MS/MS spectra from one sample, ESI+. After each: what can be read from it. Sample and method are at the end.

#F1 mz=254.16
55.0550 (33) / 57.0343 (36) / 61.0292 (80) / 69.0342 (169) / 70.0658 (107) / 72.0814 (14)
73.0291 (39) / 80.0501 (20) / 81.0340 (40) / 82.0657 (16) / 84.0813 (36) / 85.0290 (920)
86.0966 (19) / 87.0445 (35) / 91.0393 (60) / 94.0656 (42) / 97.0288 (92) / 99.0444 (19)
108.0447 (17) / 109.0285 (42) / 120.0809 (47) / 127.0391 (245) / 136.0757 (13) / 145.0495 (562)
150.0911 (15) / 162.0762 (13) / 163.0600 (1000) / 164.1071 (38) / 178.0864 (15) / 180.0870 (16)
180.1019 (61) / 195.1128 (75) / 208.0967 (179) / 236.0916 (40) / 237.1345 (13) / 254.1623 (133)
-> By mass alone: 91.0393 C3H7O3+. tR 1.7 min.

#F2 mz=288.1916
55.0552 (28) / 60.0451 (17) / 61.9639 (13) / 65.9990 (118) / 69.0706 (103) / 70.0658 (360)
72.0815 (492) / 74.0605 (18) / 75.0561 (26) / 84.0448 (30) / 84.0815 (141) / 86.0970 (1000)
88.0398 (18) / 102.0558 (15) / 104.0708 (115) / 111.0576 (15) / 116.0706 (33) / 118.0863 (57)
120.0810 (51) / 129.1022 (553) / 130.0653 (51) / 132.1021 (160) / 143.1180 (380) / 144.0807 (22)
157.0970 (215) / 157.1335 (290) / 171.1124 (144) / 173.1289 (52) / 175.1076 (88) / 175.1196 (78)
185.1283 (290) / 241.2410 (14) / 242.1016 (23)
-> By mass alone: 173.1289 C8H17N2O2+, 157.1335 C8H17N2O+, 143.1180 C7H15N2O+, 132.1021 C6H14NO2+, 129.1022 C6H13N2O+, 120.0810 C8H10N+, 118.0863 C5H12NO2+, 104.0708 C4H10NO2+, 86.0970 C5H12N+. tR 1.7 min.

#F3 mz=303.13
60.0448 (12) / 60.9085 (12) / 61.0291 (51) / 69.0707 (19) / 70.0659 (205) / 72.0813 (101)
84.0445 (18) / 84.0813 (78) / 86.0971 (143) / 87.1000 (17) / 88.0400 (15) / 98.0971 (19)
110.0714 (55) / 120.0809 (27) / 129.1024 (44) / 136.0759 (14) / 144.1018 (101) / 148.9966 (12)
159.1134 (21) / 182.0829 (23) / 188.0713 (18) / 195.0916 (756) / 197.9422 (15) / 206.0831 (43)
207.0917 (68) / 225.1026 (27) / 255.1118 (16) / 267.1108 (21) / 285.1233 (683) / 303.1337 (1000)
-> By mass alone: 144.1018 C7H14NO2+, 129.1024 C6H13N2O+, 110.0714 C5H8N3+, 86.0971 C5H12N+, 84.0813 C5H10N+, 72.0813 C4H10N+. tR 1.7 min.

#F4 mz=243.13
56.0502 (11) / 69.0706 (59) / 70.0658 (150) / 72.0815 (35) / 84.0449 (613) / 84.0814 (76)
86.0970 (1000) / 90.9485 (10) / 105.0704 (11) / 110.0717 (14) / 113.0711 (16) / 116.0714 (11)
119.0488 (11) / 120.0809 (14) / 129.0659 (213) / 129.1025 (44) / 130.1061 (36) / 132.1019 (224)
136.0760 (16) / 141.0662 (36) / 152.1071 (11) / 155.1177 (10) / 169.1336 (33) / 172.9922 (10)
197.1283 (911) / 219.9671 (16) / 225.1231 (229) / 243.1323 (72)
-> By mass alone: 132.1019 C6H14NO2+, 84.0814 C5H10N+, 70.0658 C4H8N+. tR 1.7 min.

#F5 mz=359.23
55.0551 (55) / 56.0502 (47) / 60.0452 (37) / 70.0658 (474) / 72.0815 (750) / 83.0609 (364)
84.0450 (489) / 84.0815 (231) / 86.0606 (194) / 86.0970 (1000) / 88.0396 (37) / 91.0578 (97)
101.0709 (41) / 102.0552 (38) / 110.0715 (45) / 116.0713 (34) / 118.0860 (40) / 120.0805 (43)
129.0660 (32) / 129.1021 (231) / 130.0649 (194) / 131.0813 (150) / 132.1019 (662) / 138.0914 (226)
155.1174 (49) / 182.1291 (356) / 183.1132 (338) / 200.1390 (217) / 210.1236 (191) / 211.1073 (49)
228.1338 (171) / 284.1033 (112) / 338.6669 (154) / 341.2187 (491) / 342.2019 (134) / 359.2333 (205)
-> By mass alone: 138.0914 C8H12NO+, 132.1019 C6H14NO2+, 86.0970 C5H12N+, 86.0606 C4H8NO+, 84.0450 C4H6NO+, 83.0609 C4H7N2+. tR 1.8 min.

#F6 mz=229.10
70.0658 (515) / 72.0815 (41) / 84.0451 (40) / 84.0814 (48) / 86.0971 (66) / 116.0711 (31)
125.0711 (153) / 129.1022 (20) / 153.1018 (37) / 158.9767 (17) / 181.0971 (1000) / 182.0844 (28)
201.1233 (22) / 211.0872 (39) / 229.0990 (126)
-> By mass alone: 125.0711 C6H9N2O+, 86.0971 C5H12N+. tR 1.8 min.

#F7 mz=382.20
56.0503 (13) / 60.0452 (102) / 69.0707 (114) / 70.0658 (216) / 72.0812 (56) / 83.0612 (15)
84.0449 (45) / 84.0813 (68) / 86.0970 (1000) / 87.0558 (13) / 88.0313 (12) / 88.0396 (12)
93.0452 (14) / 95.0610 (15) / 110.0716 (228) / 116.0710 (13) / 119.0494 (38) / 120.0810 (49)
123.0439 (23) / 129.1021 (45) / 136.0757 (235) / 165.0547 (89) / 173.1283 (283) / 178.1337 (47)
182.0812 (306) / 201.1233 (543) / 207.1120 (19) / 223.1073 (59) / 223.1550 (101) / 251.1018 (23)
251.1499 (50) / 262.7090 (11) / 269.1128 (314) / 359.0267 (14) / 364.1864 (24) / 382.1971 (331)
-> By mass alone: 136.0757 C8H10NO+, 110.0716 C5H8N3+, 86.0970 C5H12N+, 84.0813 C5H10N+, 72.0812 C4H10N+, 70.0658 C4H8N+. tR 1.8 min.

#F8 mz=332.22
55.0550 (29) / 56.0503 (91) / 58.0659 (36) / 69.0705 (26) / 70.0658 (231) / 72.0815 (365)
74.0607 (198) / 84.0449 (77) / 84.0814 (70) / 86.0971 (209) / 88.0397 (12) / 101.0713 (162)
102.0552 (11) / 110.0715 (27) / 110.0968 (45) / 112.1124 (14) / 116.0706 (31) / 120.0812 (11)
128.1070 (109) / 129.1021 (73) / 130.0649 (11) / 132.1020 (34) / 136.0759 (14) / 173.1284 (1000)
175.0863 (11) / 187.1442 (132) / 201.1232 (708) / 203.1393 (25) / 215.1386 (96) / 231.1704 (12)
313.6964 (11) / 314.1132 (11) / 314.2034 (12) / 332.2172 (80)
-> By mass alone: 129.1021 C6H13N2O+, 128.1070 C7H14NO+, 101.0713 C4H9N2O+, 86.0971 C5H12N+, 84.0814 C5H10N+, 84.0449 C4H6NO+, 74.0607 C3H8NO+. tR 1.8 min.

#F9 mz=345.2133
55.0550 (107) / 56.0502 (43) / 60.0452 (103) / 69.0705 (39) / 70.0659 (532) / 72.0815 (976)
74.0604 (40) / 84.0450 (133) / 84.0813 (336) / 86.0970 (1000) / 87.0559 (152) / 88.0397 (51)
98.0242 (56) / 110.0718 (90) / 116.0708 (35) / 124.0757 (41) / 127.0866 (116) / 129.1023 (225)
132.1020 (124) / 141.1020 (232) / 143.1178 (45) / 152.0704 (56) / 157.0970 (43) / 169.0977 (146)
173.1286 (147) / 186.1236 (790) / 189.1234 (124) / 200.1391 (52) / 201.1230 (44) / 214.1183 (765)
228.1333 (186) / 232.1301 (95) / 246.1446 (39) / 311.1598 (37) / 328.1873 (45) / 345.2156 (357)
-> By mass alone: 173.1286 C8H17N2O2+, 169.0977 C8H13N2O2+, 132.1020 C6H14NO2+, 129.1023 C6H13N2O+, 127.0866 C6H11N2O+, 110.0718 C5H8N3+, 98.0242 C4H4NO2+, 88.0397 C3H6NO2+, 87.0559 C3H7N2O+, 86.0970 C5H12N+, 84.0813 C5H10N+, 84.0450 C4H6NO+. tR 1.8 min.

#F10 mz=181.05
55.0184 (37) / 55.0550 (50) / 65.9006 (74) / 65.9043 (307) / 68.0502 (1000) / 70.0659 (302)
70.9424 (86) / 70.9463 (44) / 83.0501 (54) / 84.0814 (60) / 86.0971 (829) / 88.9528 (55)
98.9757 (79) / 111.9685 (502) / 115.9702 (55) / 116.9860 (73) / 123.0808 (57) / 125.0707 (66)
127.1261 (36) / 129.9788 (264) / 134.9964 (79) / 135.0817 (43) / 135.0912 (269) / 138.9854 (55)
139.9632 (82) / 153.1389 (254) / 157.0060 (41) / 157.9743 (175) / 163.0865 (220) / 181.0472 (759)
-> No annotation. tR 1.8 min.

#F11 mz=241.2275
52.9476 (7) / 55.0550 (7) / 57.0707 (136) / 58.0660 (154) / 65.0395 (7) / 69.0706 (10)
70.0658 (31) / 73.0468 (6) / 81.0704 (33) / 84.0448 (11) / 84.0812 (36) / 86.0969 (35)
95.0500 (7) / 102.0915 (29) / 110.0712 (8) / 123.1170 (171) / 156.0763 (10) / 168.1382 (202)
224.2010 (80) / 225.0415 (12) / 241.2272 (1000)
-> By mass alone: 168.1382 C10H18NO+, 123.1170 C9H15+, 102.0915 C5H12NO+, 86.0969 C5H12N+, 84.0812 C5H10N+, 84.0448 C4H6NO+, 81.0704 C6H9+, 70.0658 C4H8N+. tR 1.8 min.

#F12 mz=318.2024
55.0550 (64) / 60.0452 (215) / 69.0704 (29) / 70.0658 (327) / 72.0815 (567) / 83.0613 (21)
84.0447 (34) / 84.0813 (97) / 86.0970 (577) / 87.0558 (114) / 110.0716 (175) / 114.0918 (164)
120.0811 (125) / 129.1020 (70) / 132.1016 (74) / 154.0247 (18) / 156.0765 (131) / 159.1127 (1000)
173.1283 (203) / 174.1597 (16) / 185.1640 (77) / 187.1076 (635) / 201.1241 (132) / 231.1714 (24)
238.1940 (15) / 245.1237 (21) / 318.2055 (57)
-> By mass alone: 120.0811 C8H10N+, 114.0918 C6H12NO+, 110.0716 C5H8N3+, 87.0558 C3H7N2O+, 86.0970 C5H12N+, 84.0813 C5H10N+, 70.0658 C4H8N+. tR 1.8 min.

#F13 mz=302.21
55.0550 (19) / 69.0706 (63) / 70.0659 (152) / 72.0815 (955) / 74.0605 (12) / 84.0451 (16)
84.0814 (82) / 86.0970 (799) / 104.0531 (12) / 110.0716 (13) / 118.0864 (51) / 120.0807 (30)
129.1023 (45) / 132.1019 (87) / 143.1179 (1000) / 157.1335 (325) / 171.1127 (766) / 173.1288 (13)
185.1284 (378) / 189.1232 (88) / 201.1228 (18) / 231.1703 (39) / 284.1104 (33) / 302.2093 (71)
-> By mass alone: 132.1019 C6H14NO2+, 118.0864 C5H12NO2+, 86.0970 C5H12N+, 84.0814 C5H10N+. tR 1.8 min.

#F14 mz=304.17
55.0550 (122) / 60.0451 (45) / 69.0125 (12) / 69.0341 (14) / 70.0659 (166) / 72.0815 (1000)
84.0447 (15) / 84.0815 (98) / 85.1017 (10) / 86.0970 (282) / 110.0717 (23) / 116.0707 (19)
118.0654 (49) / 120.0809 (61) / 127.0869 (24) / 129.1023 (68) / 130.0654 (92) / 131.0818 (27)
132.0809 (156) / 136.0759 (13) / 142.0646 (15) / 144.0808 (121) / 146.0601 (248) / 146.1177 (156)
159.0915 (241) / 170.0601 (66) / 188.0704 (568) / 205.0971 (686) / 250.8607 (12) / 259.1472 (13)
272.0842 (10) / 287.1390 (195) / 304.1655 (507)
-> By mass alone: 146.1177 C7H16NO2+, 146.0601 C9H8NO+, 144.0808 C10H10N+, 132.0809 C9H10N+, 130.0654 C9H8N+, 129.1023 C6H13N2O+, 120.0809 C8H10N+, 86.0970 C5H12N+, 84.0815 C5H10N+. tR 1.8 min.

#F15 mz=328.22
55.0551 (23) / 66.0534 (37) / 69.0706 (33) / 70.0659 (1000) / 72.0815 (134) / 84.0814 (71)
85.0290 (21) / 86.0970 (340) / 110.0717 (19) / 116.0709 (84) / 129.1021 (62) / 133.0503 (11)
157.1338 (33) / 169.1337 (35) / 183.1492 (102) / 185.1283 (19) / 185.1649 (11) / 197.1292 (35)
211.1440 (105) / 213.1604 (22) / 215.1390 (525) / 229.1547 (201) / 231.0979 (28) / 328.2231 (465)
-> By mass alone: 129.1021 C6H13N2O+, 116.0709 C5H10NO2+, 86.0970 C5H12N+, 84.0814 C5H10N+. tR 1.9 min.

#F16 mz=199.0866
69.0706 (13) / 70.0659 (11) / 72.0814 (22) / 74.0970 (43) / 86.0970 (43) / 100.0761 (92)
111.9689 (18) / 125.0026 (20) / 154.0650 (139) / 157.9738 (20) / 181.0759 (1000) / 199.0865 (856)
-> Unassigned. tR 1.9 min.

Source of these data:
Source: Botrytis cinerea
MS platform: Q Exactive Plus
Preparation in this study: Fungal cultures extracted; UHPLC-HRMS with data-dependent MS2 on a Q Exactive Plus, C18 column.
Method: UHPLC-HRMS ddMS2 C18 Q Exactive Plus
Project: environmental fungi dataset 01
Keywords: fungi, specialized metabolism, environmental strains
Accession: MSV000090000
